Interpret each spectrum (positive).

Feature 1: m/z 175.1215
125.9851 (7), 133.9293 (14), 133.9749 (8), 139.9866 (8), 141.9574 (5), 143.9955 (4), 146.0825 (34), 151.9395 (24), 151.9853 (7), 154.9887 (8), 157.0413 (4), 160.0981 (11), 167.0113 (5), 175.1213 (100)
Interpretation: Ion formula probably C11H15N2+. Retention time: 832 s.

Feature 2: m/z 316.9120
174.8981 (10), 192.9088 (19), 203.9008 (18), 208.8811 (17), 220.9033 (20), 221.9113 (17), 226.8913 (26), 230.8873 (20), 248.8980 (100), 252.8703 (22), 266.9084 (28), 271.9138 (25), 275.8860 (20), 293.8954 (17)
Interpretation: Reads as inorganic or metal-containing ion. Estimated probability 0.80. Retention time: 849 s.

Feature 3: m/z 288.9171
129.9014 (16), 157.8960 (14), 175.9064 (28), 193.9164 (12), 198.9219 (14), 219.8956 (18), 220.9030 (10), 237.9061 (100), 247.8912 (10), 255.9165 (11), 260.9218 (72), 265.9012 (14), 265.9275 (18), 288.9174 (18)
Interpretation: Reads as inorganic or metal-containing ion. Estimated probability 0.80. Retention time: 838 s.

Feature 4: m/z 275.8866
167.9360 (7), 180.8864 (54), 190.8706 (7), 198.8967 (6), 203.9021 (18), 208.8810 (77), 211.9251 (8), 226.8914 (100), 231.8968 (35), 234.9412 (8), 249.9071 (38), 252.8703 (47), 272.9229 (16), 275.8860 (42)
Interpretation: Reads as inorganic or metal-containing ion. Estimated probability 0.80. Retention time: 840 s.

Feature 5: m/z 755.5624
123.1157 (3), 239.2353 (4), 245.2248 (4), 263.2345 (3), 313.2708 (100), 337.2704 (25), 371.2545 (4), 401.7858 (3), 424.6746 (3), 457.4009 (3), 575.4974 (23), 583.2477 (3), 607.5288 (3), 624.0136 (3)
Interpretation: Candidate ion formulas, none certain: C43H79O10+ 0.41; C42H80N2O7P+ 0.10. Retention time: 808 s.

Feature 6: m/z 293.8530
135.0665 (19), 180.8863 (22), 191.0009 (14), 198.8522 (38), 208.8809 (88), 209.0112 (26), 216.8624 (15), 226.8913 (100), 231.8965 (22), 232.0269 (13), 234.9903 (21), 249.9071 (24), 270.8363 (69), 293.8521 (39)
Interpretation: Reads as inorganic or metal-containing ion. Estimated probability 0.80. Retention time: 846 s.

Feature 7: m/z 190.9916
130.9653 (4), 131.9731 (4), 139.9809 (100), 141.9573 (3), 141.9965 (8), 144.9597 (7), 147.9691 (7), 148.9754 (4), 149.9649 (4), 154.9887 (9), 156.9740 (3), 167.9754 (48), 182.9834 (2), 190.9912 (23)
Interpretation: Reads as inorganic or metal-containing ion. Estimated probability 0.80. Retention time: 842 s.

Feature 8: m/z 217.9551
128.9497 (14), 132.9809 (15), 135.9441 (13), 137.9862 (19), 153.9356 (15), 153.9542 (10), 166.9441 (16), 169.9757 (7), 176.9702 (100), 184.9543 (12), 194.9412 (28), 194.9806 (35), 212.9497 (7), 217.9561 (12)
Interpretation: Reads as inorganic or metal-containing ion. Estimated probability 0.80. Retention time: 850 s.

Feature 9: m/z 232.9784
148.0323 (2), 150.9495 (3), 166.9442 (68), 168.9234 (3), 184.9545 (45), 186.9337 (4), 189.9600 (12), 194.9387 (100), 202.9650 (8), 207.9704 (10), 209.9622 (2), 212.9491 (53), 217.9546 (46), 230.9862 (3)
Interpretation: Reads as inorganic or metal-containing ion. Estimated probability 0.80. Retention time: 846 s.

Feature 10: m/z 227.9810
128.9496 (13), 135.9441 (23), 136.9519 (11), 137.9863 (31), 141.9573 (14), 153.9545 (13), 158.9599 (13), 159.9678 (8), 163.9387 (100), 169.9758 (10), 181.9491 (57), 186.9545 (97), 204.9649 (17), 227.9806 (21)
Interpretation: Reads as inorganic or metal-containing ion. Estimated probability 0.80. Retention time: 840 s.

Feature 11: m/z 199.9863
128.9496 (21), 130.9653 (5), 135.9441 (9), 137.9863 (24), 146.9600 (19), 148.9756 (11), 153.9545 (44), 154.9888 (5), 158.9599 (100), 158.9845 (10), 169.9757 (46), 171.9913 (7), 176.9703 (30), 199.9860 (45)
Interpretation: Reads as inorganic or metal-containing ion. Estimated probability 0.80. Retention time: 837 s.

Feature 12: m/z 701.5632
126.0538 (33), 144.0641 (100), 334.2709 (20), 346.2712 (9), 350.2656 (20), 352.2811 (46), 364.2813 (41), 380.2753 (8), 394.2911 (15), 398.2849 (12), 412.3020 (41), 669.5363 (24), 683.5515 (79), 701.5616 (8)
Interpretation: Candidate ion formulas, none certain: C39H77N2O8+ 0.87. Top candidate: [M+H]+ of C39H76N2O8. Assuming C39H77N2O8+: fragment formulas: 683.5515 C39H75N2O7+, 669.5363 C38H73N2O7+, 412.3020 C23H42NO5+, 380.2753 C22H38NO4+, 364.2813 C22H38NO3+, 352.2811 C21H38NO3+, 350.2656 C21H36NO3+, 346.2712 C22H36NO2+, 334.2709 C21H36NO2+, 144.0641 C6H10NO3+, 126.0538 C6H8NO2+. Losses from the precursor: H2O to 683.5515, CH4O to 669.5363. Retention time: 809 s.

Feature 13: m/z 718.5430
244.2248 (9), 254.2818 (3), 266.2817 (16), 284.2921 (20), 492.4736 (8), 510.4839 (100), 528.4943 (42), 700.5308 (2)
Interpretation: C39H76NO10+; most likely C39H75NO10 as [M+H]+. No structure assigned. Class: Sphingolipids. Estimated probability 0.92. Retention time: 829 s.
Peak formulas, by exact mass: 528.4943 C32H66NO4+ | 510.4839 C32H64NO3+ | 492.4736 C32H62NO2+ | 284.2921 C18H38NO+ | 266.2817 C18H36N+ | 244.2248 C14H30NO2+
Possible structures for C39H75NO10 [M+H]+ (probability): CCCCCCCCCCCCCCCC(O)C(COC1OC(C(=O)OC)C(O)C(O)C1O)NC(=O)C(O)CCCCCCCCCCCC: 0.16 | not listed: 0.84

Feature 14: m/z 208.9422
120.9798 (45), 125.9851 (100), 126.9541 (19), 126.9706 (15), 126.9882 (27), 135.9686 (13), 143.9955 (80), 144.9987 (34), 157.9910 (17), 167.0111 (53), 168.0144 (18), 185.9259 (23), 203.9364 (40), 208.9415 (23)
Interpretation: Unknown. Retention time: 847 s.

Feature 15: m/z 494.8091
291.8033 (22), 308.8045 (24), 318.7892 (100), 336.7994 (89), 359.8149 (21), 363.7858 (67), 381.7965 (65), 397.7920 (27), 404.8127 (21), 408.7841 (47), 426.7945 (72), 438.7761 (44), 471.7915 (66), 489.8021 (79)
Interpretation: Reads as inorganic or metal-containing ion. Estimated probability 0.80. Retention time: 849 s.

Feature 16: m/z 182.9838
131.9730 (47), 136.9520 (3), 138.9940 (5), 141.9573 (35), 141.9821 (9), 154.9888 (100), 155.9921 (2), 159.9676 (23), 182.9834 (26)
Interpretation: Reads as inorganic or metal-containing ion. Estimated probability 0.80. Retention time: 845 s.

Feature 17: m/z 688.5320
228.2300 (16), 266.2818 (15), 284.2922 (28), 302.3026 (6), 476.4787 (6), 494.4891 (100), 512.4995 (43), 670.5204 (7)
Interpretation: Likely alpha-glucuronyl ceramide, CCCCCCCCCCCCCCCC(O)C(COC1OC(C(=O)O)C(O)C(O)C1O)NC(=O)CCCCCCCCCCCCC or a close isomer (C38H73NO9, [M+H]+). Estimated probability 0.75. Retention time: 831 s.
Peak formulas, by exact mass: 670.5204 C38H72NO8+ (H2O lost) | 512.4995 C32H66NO3+ | 494.4891 C32H64NO2+ | 476.4787 C32H62NO+ | 302.3026 C18H40NO2+ | 284.2922 C18H38NO+ | 266.2818 C18H36N+ | 228.2300 C14H30NO+
Possible structures for C38H73NO9 [M+H]+ (probability): alpha-glucuronyl ceramide, CCCCCCCCCCCCCCCC(O)C(COC1OC(C(=O)O)C(O)C(O)C1O)NC(=O)CCCCCCCCCCCCC: 0.75 | not listed: 0.25

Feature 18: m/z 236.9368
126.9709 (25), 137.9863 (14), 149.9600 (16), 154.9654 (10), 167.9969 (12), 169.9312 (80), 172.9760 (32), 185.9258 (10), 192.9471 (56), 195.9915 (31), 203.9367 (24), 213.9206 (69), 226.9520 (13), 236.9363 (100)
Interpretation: Reads as inorganic or metal-containing ion. Estimated probability 0.80. Retention time: 838 s.

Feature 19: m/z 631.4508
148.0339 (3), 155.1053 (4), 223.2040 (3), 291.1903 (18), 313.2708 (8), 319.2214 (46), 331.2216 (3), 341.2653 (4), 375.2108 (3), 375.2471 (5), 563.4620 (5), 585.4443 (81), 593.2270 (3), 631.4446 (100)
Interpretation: Candidate ion formulas, none certain: C36H64NaO7+ 0.11. Losses from the precursor: CH2O2 to 585.4443. Retention time: 831 s.

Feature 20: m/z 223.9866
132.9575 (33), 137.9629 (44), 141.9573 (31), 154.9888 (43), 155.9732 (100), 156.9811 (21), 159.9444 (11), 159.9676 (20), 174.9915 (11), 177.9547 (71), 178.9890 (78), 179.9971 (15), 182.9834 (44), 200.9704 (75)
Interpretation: Reads as inorganic or metal-containing ion. Estimated probability 0.80. Retention time: 837 s.

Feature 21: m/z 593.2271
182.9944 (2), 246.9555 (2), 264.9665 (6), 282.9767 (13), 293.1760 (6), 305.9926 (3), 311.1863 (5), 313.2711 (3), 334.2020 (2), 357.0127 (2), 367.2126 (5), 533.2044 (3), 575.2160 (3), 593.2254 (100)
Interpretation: Losses from the precursor: H2O to 575.2160, C2H4O2 to 533.2044. Retention time: 833 s.

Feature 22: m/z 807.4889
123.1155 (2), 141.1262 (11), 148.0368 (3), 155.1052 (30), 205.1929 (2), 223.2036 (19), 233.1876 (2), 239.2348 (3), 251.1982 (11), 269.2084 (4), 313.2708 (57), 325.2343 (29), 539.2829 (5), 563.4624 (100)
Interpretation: Fragments with one fitting formula: 155.1052 C9H15O2+, 141.1262 C9H17O+. Retention time: 835 s.

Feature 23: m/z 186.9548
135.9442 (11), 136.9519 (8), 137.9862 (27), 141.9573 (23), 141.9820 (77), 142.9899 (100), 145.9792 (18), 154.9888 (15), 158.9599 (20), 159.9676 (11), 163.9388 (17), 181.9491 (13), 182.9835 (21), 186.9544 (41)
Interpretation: Reads as inorganic or metal-containing ion. Estimated probability 0.80. Retention time: 835 s.

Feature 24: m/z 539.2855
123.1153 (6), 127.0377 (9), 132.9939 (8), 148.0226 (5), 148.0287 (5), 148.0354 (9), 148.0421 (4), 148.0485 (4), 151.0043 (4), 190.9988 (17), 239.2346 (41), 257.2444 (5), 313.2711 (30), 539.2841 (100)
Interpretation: Candidate ion formulas, none certain: C26H43N4O6S+ 0.15. Fragments with one fitting formula: 127.0377 C6H7O3+, 123.1153 C9H15+. Retention time: 836 s.

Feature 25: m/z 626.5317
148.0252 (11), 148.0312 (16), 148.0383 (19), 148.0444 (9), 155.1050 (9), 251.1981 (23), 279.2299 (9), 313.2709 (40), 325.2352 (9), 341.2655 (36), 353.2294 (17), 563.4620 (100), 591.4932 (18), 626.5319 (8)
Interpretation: Candidate ion formulas, none certain: C37H72NO6+ 0.49. Losses from the precursor: H2O + NH3 to 591.4932. Fragments with one fitting formula: 155.1050 C9H15O2+. Retention time: 815 s.

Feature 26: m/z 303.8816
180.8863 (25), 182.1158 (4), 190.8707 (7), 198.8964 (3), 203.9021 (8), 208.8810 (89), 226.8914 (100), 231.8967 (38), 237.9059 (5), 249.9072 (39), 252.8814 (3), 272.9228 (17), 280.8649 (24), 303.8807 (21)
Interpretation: Reads as inorganic or metal-containing ion. Estimated probability 0.80. Retention time: 839 s.

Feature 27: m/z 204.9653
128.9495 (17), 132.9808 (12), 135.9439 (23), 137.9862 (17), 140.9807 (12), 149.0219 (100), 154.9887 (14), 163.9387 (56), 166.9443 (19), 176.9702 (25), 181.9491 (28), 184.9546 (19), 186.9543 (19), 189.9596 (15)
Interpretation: Reads as inorganic or metal-containing ion. Estimated probability 0.80. Retention time: 849 s.

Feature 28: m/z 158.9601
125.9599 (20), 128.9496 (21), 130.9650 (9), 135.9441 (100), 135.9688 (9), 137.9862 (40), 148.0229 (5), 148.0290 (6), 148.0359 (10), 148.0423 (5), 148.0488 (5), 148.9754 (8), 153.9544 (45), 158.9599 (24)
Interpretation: Reads as inorganic or metal-containing ion. Estimated probability 0.80. Retention time: 843 s.

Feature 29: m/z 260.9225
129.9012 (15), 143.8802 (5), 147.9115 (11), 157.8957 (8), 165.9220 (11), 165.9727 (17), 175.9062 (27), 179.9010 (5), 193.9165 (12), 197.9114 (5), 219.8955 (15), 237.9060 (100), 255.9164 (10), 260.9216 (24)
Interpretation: Reads as inorganic or metal-containing ion. Estimated probability 0.80. Retention time: 854 s.

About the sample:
Mass spectrometer: Orbitrap Fusion
Preparation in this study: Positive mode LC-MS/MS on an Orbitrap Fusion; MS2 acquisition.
Method: positive mode, MS2, Orbitrap Fusion
Title: DOM Interlab-LCMS 2021 - lab20
